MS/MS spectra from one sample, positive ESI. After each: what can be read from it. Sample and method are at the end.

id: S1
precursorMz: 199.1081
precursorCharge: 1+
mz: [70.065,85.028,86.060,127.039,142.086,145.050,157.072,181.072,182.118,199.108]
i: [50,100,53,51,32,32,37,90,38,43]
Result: Losses from the precursor: C5H7NO3 to 70.065. By mass alone: 142.086 C7H12NO2+, 127.039 C6H7O3+, 86.060 C4H8NO+, 85.028 C4H5O2+, 70.065 C4H8N+. Formula: undetermined. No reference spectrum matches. RT 0.3 min.

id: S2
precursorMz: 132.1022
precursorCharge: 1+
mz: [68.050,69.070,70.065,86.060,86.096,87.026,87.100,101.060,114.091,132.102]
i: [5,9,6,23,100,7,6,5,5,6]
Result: Tentatively Leucine, CC(C)CC(N)C(=O)O or a related isomer (C6H13NO2, [M+H]+). Estimated probability 0.57. RT 0.3 min.
Fragment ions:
- 132.102 = C6H14NO2+ (precursor)
- 114.091 = C6H12NO+ (H2O lost)
- 101.060 = C5H9O2+ (CH5N lost)
- 86.096 = C5H12N+ (CH2O2 lost)
- 86.060 = C4H8NO+ (C2H6O lost)
- 70.065 = C4H8N+ (C2H6O2 lost)
- 69.070 = C5H9+ (CH5NO2 lost)
- 68.050 = C4H6N+ (C2H8O2 lost)
Candidates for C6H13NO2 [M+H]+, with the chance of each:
- Leucine, CC(C)CC(N)C(=O)O: 57%
- Isoleucine, CCC(C)C(N)C(=O)O: 8%
- something else: 35%

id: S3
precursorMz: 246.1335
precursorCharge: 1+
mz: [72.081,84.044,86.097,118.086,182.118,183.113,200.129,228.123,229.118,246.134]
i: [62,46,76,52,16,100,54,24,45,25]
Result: Ion formula C11H20NO5+; adduct and structure open. Estimated probability 0.95. RT 0.4 min.
Fragment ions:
- 246.134 = C11H20NO5+ (precursor)
- 228.123 = C11H18NO4+ (H2O lost)
- 200.129 = C10H18NO3+ (CH2O2 lost)
- 182.118 = C10H16NO2+ (CH2O2 + H2O lost)
- 118.086 = C5H12NO2+
- 86.097 = C5H12N+
- 84.044 = C4H6NO+
- 72.081 = C4H10N+

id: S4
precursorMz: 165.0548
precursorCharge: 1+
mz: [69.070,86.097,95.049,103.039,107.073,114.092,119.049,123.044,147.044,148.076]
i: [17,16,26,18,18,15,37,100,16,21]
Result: Losses from the precursor: H2O to 147.044, C2H2O to 123.044, CH2O2 to 119.049. By mass alone: 123.044 C7H7O2+, 114.092 C6H12NO+, 95.049 C6H7O+, 86.097 C5H12N+. Formula: undetermined. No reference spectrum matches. RT 0.4 min.

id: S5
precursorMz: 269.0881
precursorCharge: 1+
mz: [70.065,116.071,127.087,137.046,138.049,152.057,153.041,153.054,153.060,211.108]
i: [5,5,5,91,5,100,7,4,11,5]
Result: Ion formula C10H13N4O5+; adduct and structure open. RT 0.4 min.

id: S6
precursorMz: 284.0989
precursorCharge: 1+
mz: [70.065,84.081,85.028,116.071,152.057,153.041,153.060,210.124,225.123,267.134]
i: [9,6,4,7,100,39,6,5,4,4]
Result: Tentatively Guanosine, Nc1nc2c(ncn2C2OC(CO)C(O)C2O)c(=O)[nH]1 (C10H13N5O5, [M+H]+). Likely class: Purine nucleosides. Estimated probability 0.64. RT 0.4 min.
Fragment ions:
- 153.041 = C5H5N4O2+
- 152.057 = C5H6N5O+
- 116.071 = C5H10NO2+
- 84.081 = C5H10N+
- 70.065 = C4H8N+
Candidates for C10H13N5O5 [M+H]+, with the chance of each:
- Guanosine, Nc1nc2c(ncn2C2OC(CO)C(O)C2O)c(=O)[nH]1: 64%
- something else: 36%

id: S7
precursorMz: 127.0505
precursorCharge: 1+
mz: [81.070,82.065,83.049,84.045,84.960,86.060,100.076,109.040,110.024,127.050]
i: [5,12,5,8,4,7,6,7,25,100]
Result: Ion C5H7N2O2+, likely [M+H]+ of C5H6N2O2; structure open. RT 0.4 min.

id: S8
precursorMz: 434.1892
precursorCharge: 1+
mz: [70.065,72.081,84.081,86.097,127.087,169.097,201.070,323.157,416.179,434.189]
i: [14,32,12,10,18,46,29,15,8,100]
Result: Ion C17H32N5O4S2+, likely [M+H]+ of C17H31N5O4S2; structure open. Estimated probability 0.85. RT 0.4 min.
Fragment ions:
- 434.189 = C17H32N5O4S2+ (precursor)
- 416.179 = C17H30N5O3S2+ (H2O lost)
- 323.157 = C12H27N4O2S2+
- 169.097 = C8H13N2O2+
- 127.087 = C6H11N2O+
- 86.097 = C5H12N+
- 84.081 = C5H10N+
- 72.081 = C4H10N+
- 70.065 = C4H8N+

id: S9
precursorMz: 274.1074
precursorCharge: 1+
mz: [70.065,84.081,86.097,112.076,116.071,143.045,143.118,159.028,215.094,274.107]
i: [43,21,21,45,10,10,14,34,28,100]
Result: Ion formula probably C15H16NO4+. Estimated probability 0.59. RT 0.4 min.
Fragment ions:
- 274.107 = C15H16NO4+ (precursor)
- 215.094 = C13H13NO2+•
- 116.071 = C5H10NO2+
- 112.076 = C6H10NO+
- 84.081 = C5H10N+
- 70.065 = C4H8N+

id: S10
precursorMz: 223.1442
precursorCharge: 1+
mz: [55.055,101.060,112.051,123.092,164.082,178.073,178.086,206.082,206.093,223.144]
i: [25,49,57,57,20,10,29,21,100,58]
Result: Ion formula C12H19N2O2+; adduct and structure open. RT 0.4 min.

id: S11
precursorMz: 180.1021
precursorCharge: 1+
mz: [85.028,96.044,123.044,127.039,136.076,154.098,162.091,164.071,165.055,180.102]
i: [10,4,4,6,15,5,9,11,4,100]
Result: Losses from the precursor: H2O to 162.091. Ranked ion formulas (unconfirmed): C10H14NO2+, score 0.90. The first would be C10H13NO2 as [M+H]+. Under C10H14NO2+: fragment formulas: 164.071 C9H10NO2+, 162.091 C10H12NO+, 136.076 C8H10NO+, 123.044 C7H7O2+, 96.044 C5H6NO+, 85.028 C4H5O2+. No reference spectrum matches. RT 0.4 min.

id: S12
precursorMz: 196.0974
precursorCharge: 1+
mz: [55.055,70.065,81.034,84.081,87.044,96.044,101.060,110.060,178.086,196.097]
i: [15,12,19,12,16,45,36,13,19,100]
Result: Losses from the precursor: H2O to 178.086. Ranked ion formulas (unconfirmed): C10H14NO3+, score 0.84. The first would be C10H13NO3 as [M+H]+. Under C10H14NO3+: assigned ions: 178.086 C10H12NO2+, 110.060 C6H8NO+, 101.060 C5H9O2+, 96.044 C5H6NO+, 87.044 C4H7O2+, 84.081 C5H10N+, 81.034 C5H5O+, 70.065 C4H8N+, 55.055 C4H7+. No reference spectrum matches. RT 0.4 min.

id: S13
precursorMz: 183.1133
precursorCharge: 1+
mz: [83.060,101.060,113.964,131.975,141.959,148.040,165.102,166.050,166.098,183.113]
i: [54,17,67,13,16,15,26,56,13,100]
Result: Ion formula C9H15N2O2+; adduct and structure open. A better scan would help confirm this. RT 0.5 min.

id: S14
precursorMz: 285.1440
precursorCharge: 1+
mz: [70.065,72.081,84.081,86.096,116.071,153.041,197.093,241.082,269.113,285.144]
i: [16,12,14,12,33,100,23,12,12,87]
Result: Ion formula probably C13H21N2O5+. A better scan would help confirm this. Estimated probability 0.71. RT 0.5 min.
Fragment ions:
- 285.144 = C13H21N2O5+ (precursor)
- 269.113 = C12H17N2O5+ (CH4 lost)
- 241.082 = C10H13N2O5+ (C3H8 lost)
- 197.093 = C9H13N2O3+ (C4H8O2 lost)
- 116.071 = C5H10NO2+
- 86.096 = C5H12N+
- 84.081 = C5H10N+
- 72.081 = C4H10N+
- 70.065 = C4H8N+

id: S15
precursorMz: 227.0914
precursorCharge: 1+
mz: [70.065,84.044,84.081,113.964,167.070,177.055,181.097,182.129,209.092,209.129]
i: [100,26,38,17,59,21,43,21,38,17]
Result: Losses from the precursor: C2H4O2 to 167.070. By mass alone: 84.081 C5H10N+, 84.044 C4H6NO+, 70.065 C4H8N+. Formula: undetermined. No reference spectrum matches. RT 0.5 min.

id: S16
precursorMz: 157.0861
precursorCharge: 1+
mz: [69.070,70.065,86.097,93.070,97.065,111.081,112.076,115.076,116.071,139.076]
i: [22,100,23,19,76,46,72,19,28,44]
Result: Losses from the precursor: H2O to 139.076, C2H2O to 115.076, CH2O2 to 111.081, C2H4O2 to 97.065. By mass alone: 139.076 C8H11O2+, 116.071 C5H10NO2+, 115.076 C6H11O2+, 112.076 C6H10NO+, 111.081 C7H11O+, 97.065 C6H9O+, 93.070 C7H9+, 69.070 C5H9+. Formula: undetermined. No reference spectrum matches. RT 0.5 min.

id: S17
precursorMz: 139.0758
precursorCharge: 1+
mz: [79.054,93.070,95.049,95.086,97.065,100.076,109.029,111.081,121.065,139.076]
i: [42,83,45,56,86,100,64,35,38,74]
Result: Losses from the precursor: C2H2O to 97.065, CO2 to 95.086, CH2O2 to 93.070, C2H4O2 to 79.054. By mass alone: 121.065 C8H9O+, 111.081 C7H11O+, 109.029 C6H5O2+, 97.065 C6H9O+, 95.086 C7H11+, 95.049 C6H7O+, 93.070 C7H9+, 79.054 C6H7+. Formula: undetermined. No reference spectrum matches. RT 0.5 min.

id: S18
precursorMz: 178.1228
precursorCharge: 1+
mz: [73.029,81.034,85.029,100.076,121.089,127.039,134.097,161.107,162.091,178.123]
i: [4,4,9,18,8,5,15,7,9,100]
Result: Losses from the precursor: C6H6 to 100.076. By mass alone: 134.097 C9H12N+, 100.076 C5H10NO+, 81.034 C5H5O+. Formula: undetermined. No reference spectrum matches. RT 0.5 min.

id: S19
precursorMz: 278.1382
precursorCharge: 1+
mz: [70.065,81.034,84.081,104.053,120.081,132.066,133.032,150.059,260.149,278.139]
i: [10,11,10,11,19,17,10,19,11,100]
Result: Ion formula probably C15H20NO4+. A better scan would help confirm this. Estimated probability 0.89. RT 0.5 min.
Fragment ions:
- 278.139 = C15H20NO4+ (precursor)
- 132.066 = C5H10NO3+
- 120.081 = C8H10N+
- 84.081 = C5H10N+
- 81.034 = C5H5O+
- 70.065 = C4H8N+

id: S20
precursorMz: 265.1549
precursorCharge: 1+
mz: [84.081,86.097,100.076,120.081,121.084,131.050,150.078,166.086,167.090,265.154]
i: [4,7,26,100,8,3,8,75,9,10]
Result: Tentatively 2-(5-aminopentanoylamino)-3-phenylpropanoic acid, NCCCCC(=O)NC(Cc1ccccc1)C(=O)O or a related isomer (C14H20N2O3, [M+H]+). Estimated probability 0.51. RT 0.5 min.
Fragment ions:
- 265.154 = C14H21N2O3+ (precursor)
- 166.086 = C9H12NO2+ (C5H9NO lost)
- 120.081 = C8H10N+
- 100.076 = C5H10NO+
- 86.097 = C5H12N+
- 84.081 = C5H10N+
Candidates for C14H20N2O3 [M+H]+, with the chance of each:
- 2-(5-aminopentanoylamino)-3-phenylpropanoic acid, NCCCCC(=O)NC(Cc1ccccc1)C(=O)O: 24%
- 2-(4-aminopentanoylamino)-3-phenylpropanoic acid, CC(N)CCC(=O)NC(Cc1ccccc1)C(=O)O: 11%
- 2-[(4-amino-2-methylbutanoyl)amino]-3-phenylpropanoic acid, CC(CCN)C(=O)NC(Cc1ccccc1)C(=O)O: 4%
- something else: 61%

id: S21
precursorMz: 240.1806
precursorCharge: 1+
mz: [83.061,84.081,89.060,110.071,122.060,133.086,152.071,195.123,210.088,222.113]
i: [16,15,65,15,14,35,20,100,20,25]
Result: Ion formula C10H26NO5+; adduct and structure open. A better scan would help confirm this. RT 0.5 min.

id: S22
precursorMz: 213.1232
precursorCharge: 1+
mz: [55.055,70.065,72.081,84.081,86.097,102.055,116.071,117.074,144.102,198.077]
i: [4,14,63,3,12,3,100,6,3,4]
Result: Ion formula C10H17N2O3+; adduct and structure open. A better scan would help confirm this. Estimated probability 0.90. RT 0.6 min.
Fragment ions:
- 116.071 = C5H10NO2+ (C5H7NO lost)
- 86.097 = C5H12N+
- 72.081 = C4H10N+
- 70.065 = C4H8N+
- 55.055 = C4H7+

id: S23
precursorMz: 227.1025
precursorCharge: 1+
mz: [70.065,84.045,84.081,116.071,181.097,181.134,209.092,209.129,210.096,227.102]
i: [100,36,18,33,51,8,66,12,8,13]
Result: [M+H]+ of C10H14N2O4; probably Cyclo(Pro-Glu), O=C(O)CCC1NC(=O)C2CCCN2C1=O or a near isomer. Estimated probability 0.72. RT 0.6 min.
Fragment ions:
- 227.102 = C10H15N2O4+ (precursor)
- 209.092 = C10H13N2O3+ (H2O lost)
- 181.097 = C9H13N2O2+ (CH2O2 lost)
- 116.071 = C5H10NO2+
- 84.081 = C5H10N+
- 84.045 = C4H6NO+
- 70.065 = C4H8N+
Candidates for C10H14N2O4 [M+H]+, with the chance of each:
- Cyclo(Pro-Glu), O=C(O)CCC1NC(=O)C2CCCN2C1=O: 72%
- something else: 28%

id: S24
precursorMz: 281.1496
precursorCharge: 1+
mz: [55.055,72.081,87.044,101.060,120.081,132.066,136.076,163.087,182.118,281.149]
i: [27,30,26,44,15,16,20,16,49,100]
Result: Tentatively Val-Tyr, CC(C)C(N)C(=O)NC(Cc1ccc(O)cc1)C(=O)O or a related isomer (C14H20N2O4, [M+H]+). Estimated probability 0.69. RT 0.6 min.
Fragment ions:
- 281.149 = C14H21N2O4+ (precursor)
- 182.118 = C10H16NO2+ (C4H5NO2 lost)
- 163.087 = C9H11N2O+
- 136.076 = C8H10NO+
- 132.066 = C5H10NO3+
- 120.081 = C8H10N+
- 101.060 = C5H9O2+
- 87.044 = C4H7O2+
- 72.081 = C4H10N+
- 55.055 = C4H7+
Candidates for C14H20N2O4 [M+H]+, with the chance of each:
- Val-Tyr, CC(C)C(N)C(=O)NC(Cc1ccc(O)cc1)C(=O)O: 10%
- something else: 90%

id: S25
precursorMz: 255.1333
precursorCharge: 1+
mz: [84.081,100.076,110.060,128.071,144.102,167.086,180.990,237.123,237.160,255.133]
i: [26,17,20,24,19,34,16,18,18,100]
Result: Ion formula probably C12H19N2O4+. A better scan would help confirm this. Estimated probability 0.61. RT 0.6 min.
Fragment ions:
- 255.133 = C12H19N2O4+ (precursor)
- 237.123 = C12H17N2O3+ (H2O lost)
- 144.102 = C7H14NO2+
- 128.071 = C6H10NO2+
- 110.060 = C6H8NO+
- 100.076 = C5H10NO+
- 84.081 = C5H10N+

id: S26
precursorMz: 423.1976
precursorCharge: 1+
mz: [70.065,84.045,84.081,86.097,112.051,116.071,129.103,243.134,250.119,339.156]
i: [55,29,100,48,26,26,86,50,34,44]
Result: Ion C17H31N2O10+, likely [M+H]+ of C17H30N2O10; structure open. A better scan would help confirm this. Estimated probability 0.80. RT 0.6 min.
Fragment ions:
- 339.156 = C16H23N2O6+ (CH8O4 lost)
- 243.134 = C11H19N2O4+
- 129.103 = C6H13N2O+
- 116.071 = C5H10NO2+
- 86.097 = C5H12N+
- 84.081 = C5H10N+
- 84.045 = C4H6NO+
- 70.065 = C4H8N+

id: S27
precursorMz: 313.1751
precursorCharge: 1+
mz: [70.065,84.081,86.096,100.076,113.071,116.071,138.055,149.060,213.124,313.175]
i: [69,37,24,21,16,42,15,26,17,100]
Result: Ranked ion formulas (unconfirmed): C15H25N2O5+, score 0.82. The first would be C15H24N2O5 as [M+H]+. Under C15H25N2O5+: fragments: 213.124 C10H17N2O3+, 149.060 C9H9O2+, 138.055 C7H8NO2+, 116.071 C5H10NO2+, 113.071 C5H9N2O+, 100.076 C5H10NO+, 86.096 C5H12N+, 84.081 C5H10N+, 70.065 C4H8N+. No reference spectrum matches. RT 0.6 min.

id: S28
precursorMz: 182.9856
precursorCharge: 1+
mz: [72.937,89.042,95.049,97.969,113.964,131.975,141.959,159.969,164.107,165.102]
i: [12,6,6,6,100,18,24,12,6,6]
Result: Likely inorganic or metal-containing ion. Estimated probability 0.80. RT 0.7 min.

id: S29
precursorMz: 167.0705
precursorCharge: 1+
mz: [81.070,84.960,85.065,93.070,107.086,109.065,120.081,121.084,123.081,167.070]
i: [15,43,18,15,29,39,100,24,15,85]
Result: Losses from the precursor: CO2 to 123.081, C2H2O3 to 93.070, C3H2O3 to 81.070. By mass alone: 123.081 C8H11O+, 109.065 C7H9O+, 107.086 C8H11+, 93.070 C7H9+, 85.065 C5H9O+, 81.070 C6H9+. Formula: undetermined. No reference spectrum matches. RT 0.7 min.

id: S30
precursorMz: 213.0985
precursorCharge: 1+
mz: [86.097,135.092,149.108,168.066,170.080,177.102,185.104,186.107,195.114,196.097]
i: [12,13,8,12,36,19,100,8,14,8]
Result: Ion C8H13N4O3+, likely [M+H]+ of C8H12N4O3; structure open. Estimated probability 0.90. RT 0.7 min.
Fragment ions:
- 185.104 = C7H13N4O2+ (CO lost)
- 170.080 = C6H10N4O2+•
- 86.097 = C5H12N+
Candidates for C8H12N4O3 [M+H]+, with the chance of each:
- CN(C=O)c1c(N)n(C)c(=O)n(C)c1=O: 42%
- COc1nc(N)nc(OC)c1N(C)C=O (in silico): 3%
- something else: 55%

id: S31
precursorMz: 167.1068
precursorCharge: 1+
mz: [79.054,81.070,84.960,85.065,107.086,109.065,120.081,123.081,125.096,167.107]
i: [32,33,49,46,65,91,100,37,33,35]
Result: Losses from the precursor: C2H2O to 125.096, C2H4O2 to 107.086. By mass alone: 125.096 C8H13O+, 123.081 C8H11O+, 120.081 C8H10N+, 109.065 C7H9O+, 107.086 C8H11+, 85.065 C5H9O+, 81.070 C6H9+, 79.054 C6H7+. Formula: undetermined. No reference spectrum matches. RT 0.7 min.

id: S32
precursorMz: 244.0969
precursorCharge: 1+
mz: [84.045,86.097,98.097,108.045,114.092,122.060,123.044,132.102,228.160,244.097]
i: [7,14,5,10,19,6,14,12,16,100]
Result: Ion formula probably C14H14NO3+. RT 0.7 min.

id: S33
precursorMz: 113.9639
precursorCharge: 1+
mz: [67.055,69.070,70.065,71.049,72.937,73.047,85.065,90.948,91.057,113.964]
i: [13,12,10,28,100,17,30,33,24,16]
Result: Likely iron adduct ion: FeC2H4NO+. A better scan would help confirm this. Estimated probability 0.95. RT 0.7 min.

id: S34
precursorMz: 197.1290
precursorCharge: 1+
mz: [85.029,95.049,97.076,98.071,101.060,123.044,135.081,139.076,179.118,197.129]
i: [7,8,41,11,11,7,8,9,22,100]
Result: Ion formula probably C10H17N2O2+. A better scan would help confirm this. Estimated probability 0.68. RT 0.7 min.
Fragment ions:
- 197.129 = C10H17N2O2+ (precursor)
- 179.118 = C10H15N2O+ (H2O lost)
- 139.076 = C8H11O2+ (C2H6N2 lost)
- 135.081 = C9H11O+ (CH6N2O lost)
- 123.044 = C7H7O2+ (C3H10N2 lost)
- 101.060 = C5H9O2+ (C5H8N2 lost)
- 97.076 = C5H9N2+
- 95.049 = C6H7O+
- 85.029 = C4H5O2+

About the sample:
Source: Homo sapiens
Acquired on: Q Exactive
Study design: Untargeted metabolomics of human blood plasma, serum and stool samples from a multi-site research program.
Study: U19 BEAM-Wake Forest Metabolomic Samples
Tags: Serum, Plasma, Fecal
Repository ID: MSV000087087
